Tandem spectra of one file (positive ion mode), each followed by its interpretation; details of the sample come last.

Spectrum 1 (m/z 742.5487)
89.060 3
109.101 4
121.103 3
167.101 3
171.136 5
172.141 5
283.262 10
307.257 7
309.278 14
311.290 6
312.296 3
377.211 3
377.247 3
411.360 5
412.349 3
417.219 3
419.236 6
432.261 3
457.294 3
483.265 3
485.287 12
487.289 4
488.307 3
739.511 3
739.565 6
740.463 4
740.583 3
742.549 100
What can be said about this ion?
Low-mass fragments fit 109.101 C8H13+, 89.060 C4H9O2+. Often a marker: 89.060 (polyethylene glycol unit); isomers are possible. No confident formula. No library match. RT = 9.3 min

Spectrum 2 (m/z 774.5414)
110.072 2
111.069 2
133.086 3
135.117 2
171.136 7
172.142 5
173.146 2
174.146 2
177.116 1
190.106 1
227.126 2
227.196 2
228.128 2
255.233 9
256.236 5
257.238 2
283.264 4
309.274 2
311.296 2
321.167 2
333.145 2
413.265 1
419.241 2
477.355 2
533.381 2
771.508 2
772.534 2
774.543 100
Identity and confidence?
Low-mass fragments fit 135.117 C10H15+, 133.086 C6H13O3+. Often a marker: 133.086 (polyethylene glycol unit); isomers are possible. No confident formula. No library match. RT = 8.5 min

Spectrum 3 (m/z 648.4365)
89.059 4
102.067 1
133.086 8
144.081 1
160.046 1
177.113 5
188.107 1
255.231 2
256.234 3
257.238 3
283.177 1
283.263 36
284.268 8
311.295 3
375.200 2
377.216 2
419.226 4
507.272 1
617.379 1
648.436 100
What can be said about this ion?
Low-mass fragments fit 133.086 C6H13O3+, 89.059 C4H9O2+. Often a marker: 133.086 (polyethylene glycol unit); isomers are possible. No confident formula. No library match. RT = 6.9 min

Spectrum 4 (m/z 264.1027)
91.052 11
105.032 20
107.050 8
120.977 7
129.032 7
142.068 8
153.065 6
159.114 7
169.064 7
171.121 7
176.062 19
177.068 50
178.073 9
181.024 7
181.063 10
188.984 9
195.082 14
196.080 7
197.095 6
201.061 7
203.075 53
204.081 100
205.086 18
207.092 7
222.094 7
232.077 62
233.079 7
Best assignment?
Mass differences fit CH4O to 232.077, C2H4O2 to 204.081. Formula candidates: C14H15FNO3+ (51% of fragment height). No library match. RT = 5.2 min

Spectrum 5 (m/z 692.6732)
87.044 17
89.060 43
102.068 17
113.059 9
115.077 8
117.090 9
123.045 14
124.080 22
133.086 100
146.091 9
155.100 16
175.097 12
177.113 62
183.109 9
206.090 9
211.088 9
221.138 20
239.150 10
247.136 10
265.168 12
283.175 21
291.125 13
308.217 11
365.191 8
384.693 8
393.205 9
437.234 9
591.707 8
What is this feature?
Low-mass fragments fit 123.045 C7H7O2+, 89.060 C4H9O2+, 87.044 C4H7O2+. Often a marker: 89.060 (polyethylene glycol unit); isomers are possible. No confident formula. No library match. RT = 4.3 min

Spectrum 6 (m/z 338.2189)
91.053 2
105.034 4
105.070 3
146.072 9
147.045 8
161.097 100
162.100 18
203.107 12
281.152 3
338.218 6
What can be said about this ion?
No confident formula. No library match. RT = 8.0 min

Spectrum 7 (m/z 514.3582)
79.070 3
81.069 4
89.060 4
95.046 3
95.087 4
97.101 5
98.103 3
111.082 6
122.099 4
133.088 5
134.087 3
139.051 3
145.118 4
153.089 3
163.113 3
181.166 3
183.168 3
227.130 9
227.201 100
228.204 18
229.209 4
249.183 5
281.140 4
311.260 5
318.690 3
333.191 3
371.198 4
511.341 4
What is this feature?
Tentative composition C24H52NO10+. This spectrum alone may not be enough to confirm it. (p = 0.64). RT = 6.2 min.
Candidates for C24H48O10 [M+NH4]+, with the chance of each: CCCCC(CC)C(=O)OCCOCCOCCOCCOCCOCCOCCOCCO: 6%; CCCCCCCC(=O)OCCOCCOCCOCCOCCOCCOCCOCCO: 5%; none of these: 89%
Fragment ions: 97.101: C7H13+; 227.201: C14H27O2+

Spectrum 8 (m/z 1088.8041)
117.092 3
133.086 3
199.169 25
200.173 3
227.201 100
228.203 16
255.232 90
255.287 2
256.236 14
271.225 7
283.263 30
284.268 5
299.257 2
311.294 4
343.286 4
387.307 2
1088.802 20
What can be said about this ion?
Tentative composition C56H114NO18+. (p = 0.58). RT = 9.0 min.
Candidates for C56H110O18 [M+NH4]+, with the chance of each: CCCCCCCCCCCCCC(=O)OCCOCCOCCOCCOCCOCCOCCOCCOCCOCCOCCOCCOCCOCCOCCOC(=O)CCCCCCCCCCC (in silico): 18%; none of these: 82%
Fragment ions: 199.169: C12H23O2+; 227.201: C14H27O2+; 255.232: C16H31O2+; 311.294: C20H39O2+

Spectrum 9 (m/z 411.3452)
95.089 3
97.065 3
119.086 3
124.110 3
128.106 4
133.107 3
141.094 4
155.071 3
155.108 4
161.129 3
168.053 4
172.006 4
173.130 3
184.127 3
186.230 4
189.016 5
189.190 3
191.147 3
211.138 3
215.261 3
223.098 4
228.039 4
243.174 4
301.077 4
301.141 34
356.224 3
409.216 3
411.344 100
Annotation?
Low-mass fragments fit 155.071 C8H11O3+, 119.086 C9H11+. No confident formula. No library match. RT = 8.3 min

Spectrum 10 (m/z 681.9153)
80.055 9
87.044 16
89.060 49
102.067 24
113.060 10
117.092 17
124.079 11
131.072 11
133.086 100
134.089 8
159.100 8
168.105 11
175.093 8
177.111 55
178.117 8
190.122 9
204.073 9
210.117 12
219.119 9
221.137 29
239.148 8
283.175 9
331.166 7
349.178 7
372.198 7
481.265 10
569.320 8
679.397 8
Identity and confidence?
Low-mass fragments fit 133.086 C6H13O3+, 113.060 C6H9O2+, 89.060 C4H9O2+, 87.044 C4H7O2+. Often a marker: 133.086 (polyethylene glycol unit), 89.060 (polyethylene glycol unit); isomers are possible. No confident formula. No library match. RT = 4.5 min

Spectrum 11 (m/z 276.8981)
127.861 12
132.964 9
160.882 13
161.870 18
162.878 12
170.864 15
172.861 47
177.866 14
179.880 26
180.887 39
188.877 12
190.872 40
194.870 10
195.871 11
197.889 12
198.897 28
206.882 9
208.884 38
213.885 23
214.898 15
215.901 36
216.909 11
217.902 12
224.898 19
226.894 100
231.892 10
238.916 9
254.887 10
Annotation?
Likely inorganic or metal-containing ion. (p = 0.80). RT = 10.1 min

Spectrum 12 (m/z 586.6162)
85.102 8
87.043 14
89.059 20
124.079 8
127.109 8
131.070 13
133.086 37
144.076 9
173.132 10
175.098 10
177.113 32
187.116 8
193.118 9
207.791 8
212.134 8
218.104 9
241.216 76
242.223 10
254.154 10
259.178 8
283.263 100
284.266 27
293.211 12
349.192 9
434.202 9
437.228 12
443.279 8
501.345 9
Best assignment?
Low-mass fragments fit 173.132 C13H17+, 89.059 C4H9O2+, 87.043 C4H7O2+, 85.102 C6H13+. Often a marker: 89.059 (polyethylene glycol unit); isomers are possible. No confident formula. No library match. RT = 6.6 min

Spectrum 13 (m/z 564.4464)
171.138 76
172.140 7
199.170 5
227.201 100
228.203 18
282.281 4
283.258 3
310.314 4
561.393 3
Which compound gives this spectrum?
Formula candidates: C30H62NO8+ (49% of fragment height). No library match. RT = 8.2 min

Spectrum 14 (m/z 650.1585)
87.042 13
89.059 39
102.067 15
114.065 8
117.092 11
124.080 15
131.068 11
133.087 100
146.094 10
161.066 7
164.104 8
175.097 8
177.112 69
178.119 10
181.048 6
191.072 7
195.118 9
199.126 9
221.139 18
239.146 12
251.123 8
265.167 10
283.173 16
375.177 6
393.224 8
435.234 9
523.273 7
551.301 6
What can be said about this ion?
Low-mass fragments fit 133.087 C6H13O3+, 117.092 C6H13O2+, 114.065 C4H8N3O+, 89.059 C4H9O2+. Often a marker: 133.087 (polyethylene glycol unit), 89.059 (polyethylene glycol unit); isomers are possible. No confident formula. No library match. RT = 4.2 min

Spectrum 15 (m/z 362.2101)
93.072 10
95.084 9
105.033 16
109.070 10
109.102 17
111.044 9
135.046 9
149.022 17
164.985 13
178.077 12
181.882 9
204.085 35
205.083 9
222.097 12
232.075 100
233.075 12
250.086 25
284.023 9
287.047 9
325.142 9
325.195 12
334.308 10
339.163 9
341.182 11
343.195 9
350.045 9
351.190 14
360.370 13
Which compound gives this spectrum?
Tentatively Octocrylene, CCCCC(CC)COC(=O)C(C#N)=C(c1ccccc1)c1ccccc1 (C24H27NO2, [M+H]+). (p = 0.56). RT = 7.8 min.
Candidates for C24H27NO2 [M+H]+, with the chance of each: Octocrylene, CCCCC(CC)COC(=O)C(C#N)=C(c1ccccc1)c1ccccc1: 56%; 2-ethylhexyl (Z)-3-cyano-2,3-diphenylprop-2-enoate, CCCCC(CC)COC(=O)C(=C(C#N)c1ccccc1)c1ccccc1: 4%; none of these: 40%
Fragment ions: 105.033: C7H5O+; 109.102: C8H13+; 111.044: C6H7O2+; 178.077: C14H10+•; 232.075: C16H10NO+; 250.086: C16H12NO2+

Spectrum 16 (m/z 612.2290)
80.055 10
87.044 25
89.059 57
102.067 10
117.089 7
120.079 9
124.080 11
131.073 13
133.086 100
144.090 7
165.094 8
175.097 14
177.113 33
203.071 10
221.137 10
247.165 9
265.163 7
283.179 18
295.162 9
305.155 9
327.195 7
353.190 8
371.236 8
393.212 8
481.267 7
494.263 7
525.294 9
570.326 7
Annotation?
Low-mass fragments fit 89.059 C4H9O2+, 87.044 C4H7O2+. Often a marker: 89.059 (polyethylene glycol unit); isomers are possible. No confident formula. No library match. RT = 4.5 min

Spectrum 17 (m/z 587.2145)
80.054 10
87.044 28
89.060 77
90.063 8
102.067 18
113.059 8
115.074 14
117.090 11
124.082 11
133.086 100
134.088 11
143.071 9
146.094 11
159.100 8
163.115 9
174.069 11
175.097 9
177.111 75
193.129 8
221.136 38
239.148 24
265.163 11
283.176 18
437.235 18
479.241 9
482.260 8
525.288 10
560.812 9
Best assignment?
Low-mass fragments fit 143.071 C7H11O3+, 89.060 C4H9O2+, 87.044 C4H7O2+. Often a marker: 89.060 (polyethylene glycol unit); isomers are possible. No confident formula. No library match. RT = 4.5 min

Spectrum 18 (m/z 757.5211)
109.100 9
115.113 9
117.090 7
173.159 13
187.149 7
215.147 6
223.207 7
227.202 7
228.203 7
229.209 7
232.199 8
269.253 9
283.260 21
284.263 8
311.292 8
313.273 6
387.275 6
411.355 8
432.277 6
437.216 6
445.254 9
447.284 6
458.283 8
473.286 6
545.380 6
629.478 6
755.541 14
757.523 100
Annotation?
Tentative composition C40H78KO10+. This ion alone may not settle the call. RT = 9.3 min

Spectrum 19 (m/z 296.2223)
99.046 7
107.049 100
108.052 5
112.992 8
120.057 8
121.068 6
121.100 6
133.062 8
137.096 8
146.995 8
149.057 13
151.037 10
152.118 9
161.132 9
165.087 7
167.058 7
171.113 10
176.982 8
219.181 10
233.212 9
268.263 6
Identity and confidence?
Tentative composition C17H30NO3+. (p = 0.77). RT = 5.5 min.
Fragment ions: 107.049: C7H7O+; 137.096: C9H13O+; 161.132: C12H17+

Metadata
Sample origin: Homo sapiens
Instrument: maXis
This injection: material: face skin swab; time: lab visit; clinical group: transplant recipients, chronic illness; side: Left; method: reverse phase C18, ESI positive, maXis Impact HD; treatment: immunosuppressant therapy after organ transplant; extract: methanol 100%
Data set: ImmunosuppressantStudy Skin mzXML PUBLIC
